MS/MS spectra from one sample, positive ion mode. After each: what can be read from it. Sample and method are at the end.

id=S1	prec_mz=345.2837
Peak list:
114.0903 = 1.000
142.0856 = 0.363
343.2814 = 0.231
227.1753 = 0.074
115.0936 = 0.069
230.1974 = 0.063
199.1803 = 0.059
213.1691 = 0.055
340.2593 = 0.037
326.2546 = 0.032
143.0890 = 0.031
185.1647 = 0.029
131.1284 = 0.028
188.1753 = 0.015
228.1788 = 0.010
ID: Ion formula probably C17H37N4O3+. Retention time: 5.1 min.
Peaks:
227.1753 C12H23N2O2+ (C5H14N2O lost)
213.1691 C10H21N4O+ (C7H16O2 lost)
199.1803 C11H23N2O+ (C6H14N2O2 lost)
142.0856 C7H12NO2+
114.0903 C6H12NO+

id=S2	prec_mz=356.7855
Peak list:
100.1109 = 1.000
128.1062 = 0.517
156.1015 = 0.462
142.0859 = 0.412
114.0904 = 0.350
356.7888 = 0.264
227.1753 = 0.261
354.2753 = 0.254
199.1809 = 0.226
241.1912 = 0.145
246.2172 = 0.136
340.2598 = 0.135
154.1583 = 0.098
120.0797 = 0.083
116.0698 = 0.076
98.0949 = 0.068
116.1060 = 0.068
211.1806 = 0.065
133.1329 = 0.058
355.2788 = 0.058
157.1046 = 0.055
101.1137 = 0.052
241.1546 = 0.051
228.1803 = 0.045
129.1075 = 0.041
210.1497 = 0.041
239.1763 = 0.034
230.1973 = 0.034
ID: Fragments with one fitting formula: 154.1583 C10H20N+, 133.1329 C6H17N2O+, 116.0698 C5H10NO2+, 100.1109 C6H14N+, 98.0949 C6H12N+. Retention time: 5.5 min.

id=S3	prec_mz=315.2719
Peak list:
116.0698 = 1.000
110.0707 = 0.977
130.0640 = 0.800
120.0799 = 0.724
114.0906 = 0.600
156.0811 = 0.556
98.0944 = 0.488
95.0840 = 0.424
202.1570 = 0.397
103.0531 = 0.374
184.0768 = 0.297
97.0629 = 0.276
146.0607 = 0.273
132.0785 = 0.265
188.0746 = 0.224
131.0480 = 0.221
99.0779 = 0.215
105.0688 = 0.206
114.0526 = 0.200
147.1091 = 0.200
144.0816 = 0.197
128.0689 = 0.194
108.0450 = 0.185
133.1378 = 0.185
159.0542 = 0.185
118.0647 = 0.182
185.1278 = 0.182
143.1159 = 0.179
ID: Fragments with one fitting formula: 116.0698 C5H10NO2+, 98.0944 C6H12N+. Retention time: 5.3 min.

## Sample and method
Sample origin: Photorhabdus or Xenorhabdus
Instrument: impact
Preparation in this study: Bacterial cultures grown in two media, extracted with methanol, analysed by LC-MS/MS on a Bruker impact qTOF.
Extract: methanol
Method: Bruker impact qTOF LC-MS/MS
Material: bacterial culture extract
Title: PhotoXeno Thai screen
